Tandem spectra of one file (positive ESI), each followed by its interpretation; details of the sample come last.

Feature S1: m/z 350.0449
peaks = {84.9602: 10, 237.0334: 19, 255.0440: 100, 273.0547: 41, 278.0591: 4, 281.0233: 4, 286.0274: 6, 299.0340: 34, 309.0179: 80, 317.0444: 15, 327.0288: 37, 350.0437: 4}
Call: Reads as iron adduct ion (FeC15H18O6+). Estimated probability 0.65. Retention time: 351 s.

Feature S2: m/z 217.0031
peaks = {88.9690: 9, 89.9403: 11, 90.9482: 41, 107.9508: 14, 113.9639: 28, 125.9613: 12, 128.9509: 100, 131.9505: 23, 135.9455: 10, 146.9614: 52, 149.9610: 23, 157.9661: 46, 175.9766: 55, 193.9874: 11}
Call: Likely inorganic or metal-containing ion. Estimated probability 0.80. Retention time: 355 s.

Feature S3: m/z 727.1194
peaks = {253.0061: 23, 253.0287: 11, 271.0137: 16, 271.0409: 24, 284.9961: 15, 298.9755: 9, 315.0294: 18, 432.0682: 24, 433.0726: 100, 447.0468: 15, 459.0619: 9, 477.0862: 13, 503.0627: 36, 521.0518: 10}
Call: Formula candidates: C20H32N4O23P+ (score 0.19, explains 100%). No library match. Retention time: 332 s.

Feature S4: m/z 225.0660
peaks = {179.0603: (14, "C12H7N2+ (loss of CH2O2)"), 207.0552: (100, "C13H7N2O+ (loss of H2O)"), 225.0657: (81, "C13H9N2O2+ (precursor)")}
Call: [M+H]+ of C13H8N2O2; best candidate, uncertain: phenazine-1-carboxylic acid, O=C(O)c1cccc2nc3ccccc3nc12. Likely class: Diazanaphthalenes. Estimated probability 0.51. Retention time: 335 s.
Structure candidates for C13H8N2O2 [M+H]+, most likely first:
  phenazine-1-carboxylic acid, O=C(O)c1cccc2nc3ccccc3nc12, p=51%
  not listed, p=49%

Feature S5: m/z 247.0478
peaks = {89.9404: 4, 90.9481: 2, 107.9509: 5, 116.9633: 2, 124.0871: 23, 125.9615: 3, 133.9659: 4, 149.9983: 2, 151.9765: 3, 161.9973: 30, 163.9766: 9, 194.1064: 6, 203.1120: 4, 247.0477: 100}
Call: The ion is C13H8N2NaO2+. Another ion of the same compound would help confirm this. Retention time: 352 s.

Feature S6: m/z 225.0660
peaks = {179.0602: (14, "C12H7N2+ (loss of CH2O2)"), 207.0551: (100, "C13H7N2O+ (loss of H2O)"), 225.0656: (81, "C13H9N2O2+ (precursor)")}
Call: [M+H]+ of C13H8N2O2; best candidate, uncertain: phenazine-1-carboxylic acid, O=C(O)c1cccc2nc3ccccc3nc12. Likely class: Diazanaphthalenes. Estimated probability 0.51. Retention time: 346 s.
Structure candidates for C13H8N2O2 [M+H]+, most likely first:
  phenazine-1-carboxylic acid, O=C(O)c1cccc2nc3ccccc3nc12, p=51%
  not listed, p=49%

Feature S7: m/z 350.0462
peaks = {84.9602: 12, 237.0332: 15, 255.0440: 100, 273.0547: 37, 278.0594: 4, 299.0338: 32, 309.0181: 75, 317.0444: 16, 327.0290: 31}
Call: Reads as iron adduct ion (FeC15H18O6+). Estimated probability 0.65. Retention time: 326 s.

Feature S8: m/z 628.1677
peaks = {146.0447: (4, "C5H8NO4+"), 178.0497: (5, "C9H8NO3+"), 188.0343: (39, "C10H6NO3+"), 207.0553: (25, "C13H7N2O+"), 225.0658: (100, "C13H9N2O2+"), 229.0608: (16, "C12H9N2O3+"), 259.0712: (23, "C11H9N5O3+•"), 356.0867: 6, 358.1035: (4, "C17H16N3O6+"), 374.0981: 6, 404.1088: 65}
Call: Best ion formula, uncertain: C31H26N5O10+. Estimated probability 0.58. Retention time: 354 s.

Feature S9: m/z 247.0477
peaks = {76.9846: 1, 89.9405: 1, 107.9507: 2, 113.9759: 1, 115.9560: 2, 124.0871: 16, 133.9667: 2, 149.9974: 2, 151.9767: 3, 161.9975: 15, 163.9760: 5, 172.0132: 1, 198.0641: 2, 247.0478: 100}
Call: The ion is C13H8N2NaO2+. Another ion of the same compound would help confirm this. Retention time: 347 s.

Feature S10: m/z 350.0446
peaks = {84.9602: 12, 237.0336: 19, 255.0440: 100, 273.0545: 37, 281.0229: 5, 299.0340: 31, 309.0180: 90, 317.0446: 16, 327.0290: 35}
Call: Reads as iron adduct ion (FeC15H18O6+). Estimated probability 0.65. Retention time: 335 s.

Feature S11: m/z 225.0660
peaks = {179.0603: (14, "C12H7N2+ (loss of CH2O2)"), 207.0552: (100, "C13H7N2O+ (loss of H2O)"), 225.0658: (78, "C13H9N2O2+ (precursor)")}
Call: [M+H]+ of C13H8N2O2; best candidate, uncertain: phenazine-1-carboxylic acid, O=C(O)c1cccc2nc3ccccc3nc12. Likely class: Diazanaphthalenes. Estimated probability 0.51. Retention time: 330 s.
Structure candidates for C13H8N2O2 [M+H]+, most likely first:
  phenazine-1-carboxylic acid, O=C(O)c1cccc2nc3ccccc3nc12, p=51%
  not listed, p=49%

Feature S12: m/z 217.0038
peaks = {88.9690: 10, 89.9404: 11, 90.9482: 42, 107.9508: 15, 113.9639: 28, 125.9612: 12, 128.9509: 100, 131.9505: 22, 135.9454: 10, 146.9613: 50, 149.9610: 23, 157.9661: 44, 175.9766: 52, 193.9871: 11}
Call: Likely inorganic or metal-containing ion. Estimated probability 0.80. Retention time: 305 s.

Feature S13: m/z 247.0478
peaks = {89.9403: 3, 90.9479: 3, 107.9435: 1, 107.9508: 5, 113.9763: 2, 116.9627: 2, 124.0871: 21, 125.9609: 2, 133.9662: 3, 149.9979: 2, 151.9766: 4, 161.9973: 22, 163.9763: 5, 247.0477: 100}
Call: The ion is C13H8N2NaO2+. Another ion of the same compound would help confirm this. Retention time: 341 s.

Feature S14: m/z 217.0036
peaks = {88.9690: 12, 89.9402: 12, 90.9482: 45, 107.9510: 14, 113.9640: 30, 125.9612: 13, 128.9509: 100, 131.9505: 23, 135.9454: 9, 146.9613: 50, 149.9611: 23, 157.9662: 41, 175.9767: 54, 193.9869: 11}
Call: Likely inorganic or metal-containing ion. Estimated probability 0.80. Retention time: 365 s.

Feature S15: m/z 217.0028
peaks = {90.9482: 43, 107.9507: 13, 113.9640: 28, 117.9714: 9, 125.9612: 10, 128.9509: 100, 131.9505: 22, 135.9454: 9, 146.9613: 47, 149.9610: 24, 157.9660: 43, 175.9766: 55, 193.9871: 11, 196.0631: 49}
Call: Likely inorganic or metal-containing ion. Estimated probability 0.80. Retention time: 343 s.

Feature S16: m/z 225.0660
peaks = {179.0603: (14, "C12H7N2+ (loss of CH2O2)"), 207.0553: (100, "C13H7N2O+ (loss of H2O)"), 225.0658: (87, "C13H9N2O2+ (precursor)")}
Call: [M+H]+ of C13H8N2O2; best candidate, uncertain: phenazine-1-carboxylic acid, O=C(O)c1cccc2nc3ccccc3nc12. Likely class: Diazanaphthalenes. Estimated probability 0.51. Retention time: 351 s.
Structure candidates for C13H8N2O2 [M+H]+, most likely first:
  phenazine-1-carboxylic acid, O=C(O)c1cccc2nc3ccccc3nc12, p=51%
  not listed, p=49%

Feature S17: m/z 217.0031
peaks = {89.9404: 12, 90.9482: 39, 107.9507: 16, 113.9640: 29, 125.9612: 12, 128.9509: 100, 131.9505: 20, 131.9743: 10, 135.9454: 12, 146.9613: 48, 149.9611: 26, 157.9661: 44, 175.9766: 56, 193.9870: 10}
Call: Likely inorganic or metal-containing ion. Estimated probability 0.80. Retention time: 349 s.

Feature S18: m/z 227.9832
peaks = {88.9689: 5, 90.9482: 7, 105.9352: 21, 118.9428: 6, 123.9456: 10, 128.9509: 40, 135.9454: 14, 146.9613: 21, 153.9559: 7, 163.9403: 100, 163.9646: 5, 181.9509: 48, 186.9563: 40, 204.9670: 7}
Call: Likely inorganic or metal-containing ion. Estimated probability 0.80. Retention time: 311 s.

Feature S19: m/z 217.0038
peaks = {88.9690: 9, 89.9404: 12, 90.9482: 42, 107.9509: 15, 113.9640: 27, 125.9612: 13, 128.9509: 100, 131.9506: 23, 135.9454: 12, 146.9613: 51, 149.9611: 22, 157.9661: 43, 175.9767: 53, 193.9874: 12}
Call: Likely inorganic or metal-containing ion. Estimated probability 0.80. Retention time: 316 s.

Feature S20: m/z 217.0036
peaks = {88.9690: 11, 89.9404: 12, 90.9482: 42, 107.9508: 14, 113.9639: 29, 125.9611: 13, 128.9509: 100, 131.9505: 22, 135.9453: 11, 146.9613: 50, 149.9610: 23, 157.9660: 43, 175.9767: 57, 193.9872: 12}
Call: Likely inorganic or metal-containing ion. Estimated probability 0.80. Retention time: 311 s.

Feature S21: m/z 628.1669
peaks = {188.0343: (32, "C10H6NO3+"), 207.0557: (27, "C13H7N2O+"), 225.0658: (100, "C13H9N2O2+"), 229.0614: (20, "C12H9N2O3+"), 259.0716: (20, "C13H11N2O4+"), 307.9188: 5, 307.9469: 5, 356.0868: 8, 404.1085: 59}
Call: Best ion formula, uncertain: C31H26N5O10+. Estimated probability 0.58. Retention time: 344 s.

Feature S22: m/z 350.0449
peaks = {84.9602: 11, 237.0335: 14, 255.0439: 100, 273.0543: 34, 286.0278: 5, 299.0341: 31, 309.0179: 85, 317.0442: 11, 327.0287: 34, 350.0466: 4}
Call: Reads as iron adduct ion (FeC15H18O6+). Estimated probability 0.65. Retention time: 346 s.

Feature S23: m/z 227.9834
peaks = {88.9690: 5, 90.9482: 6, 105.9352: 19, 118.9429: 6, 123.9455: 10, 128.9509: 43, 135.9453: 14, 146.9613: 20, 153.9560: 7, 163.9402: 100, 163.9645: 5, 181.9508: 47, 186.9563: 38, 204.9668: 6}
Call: Likely inorganic or metal-containing ion. Estimated probability 0.80. Retention time: 306 s.

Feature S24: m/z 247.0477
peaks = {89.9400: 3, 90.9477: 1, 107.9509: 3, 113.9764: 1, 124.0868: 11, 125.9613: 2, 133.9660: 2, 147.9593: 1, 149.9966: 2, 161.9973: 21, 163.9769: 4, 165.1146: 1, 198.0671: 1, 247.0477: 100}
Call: The ion is C13H8N2NaO2+. Another ion of the same compound would help confirm this. Retention time: 336 s.

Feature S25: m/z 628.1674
peaks = {146.0446: (4, "C5H8NO4+"), 178.0499: (5, "C9H8NO3+"), 188.0342: (37, "C10H6NO3+"), 207.0552: (25, "C13H7N2O+"), 225.0658: (100, "C13H9N2O2+"), 229.0609: (17, "C12H9N2O3+"), 259.0713: 21, 356.0883: (6, "C17H14N3O6+"), 374.0984: 7, 404.1088: 68}
Call: Best ion formula, uncertain: C31H26N5O10+. Estimated probability 0.58. Retention time: 349 s.

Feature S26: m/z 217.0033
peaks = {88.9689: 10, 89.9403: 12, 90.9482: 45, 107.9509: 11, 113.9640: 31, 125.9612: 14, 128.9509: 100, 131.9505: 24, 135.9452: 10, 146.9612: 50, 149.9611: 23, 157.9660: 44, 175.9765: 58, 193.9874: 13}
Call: Likely inorganic or metal-containing ion. Estimated probability 0.80. Retention time: 360 s.

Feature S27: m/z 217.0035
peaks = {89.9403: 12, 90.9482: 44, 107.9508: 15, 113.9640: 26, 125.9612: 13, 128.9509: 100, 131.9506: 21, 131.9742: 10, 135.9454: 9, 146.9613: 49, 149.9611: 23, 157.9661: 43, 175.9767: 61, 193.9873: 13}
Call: Likely inorganic or metal-containing ion. Estimated probability 0.80. Retention time: 323 s.

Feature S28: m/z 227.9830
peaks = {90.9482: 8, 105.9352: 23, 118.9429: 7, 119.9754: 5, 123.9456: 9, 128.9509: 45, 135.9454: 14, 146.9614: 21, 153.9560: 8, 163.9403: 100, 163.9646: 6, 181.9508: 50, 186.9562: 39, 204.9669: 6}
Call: Likely inorganic or metal-containing ion. Estimated probability 0.80. Retention time: 324 s.

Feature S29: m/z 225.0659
peaks = {179.0602: (14, "C12H7N2+ (loss of CH2O2)"), 207.0551: (100, "C13H7N2O+ (loss of H2O)"), 225.0656: (84, "C13H9N2O2+ (precursor)")}
Call: [M+H]+ of C13H8N2O2; best candidate, uncertain: phenazine-1-carboxylic acid, O=C(O)c1cccc2nc3ccccc3nc12. Likely class: Diazanaphthalenes. Estimated probability 0.51. Retention time: 341 s.
Structure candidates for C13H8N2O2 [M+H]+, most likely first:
  phenazine-1-carboxylic acid, O=C(O)c1cccc2nc3ccccc3nc12, p=51%
  not listed, p=49%

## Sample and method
Species: Pseudomonas chlororaphis
Mass spectrometer: Q-Exactive
This injection: strain: SMMP3
Title: Non-targted MS/MS Natural Product Screening of Pseudomonas strains
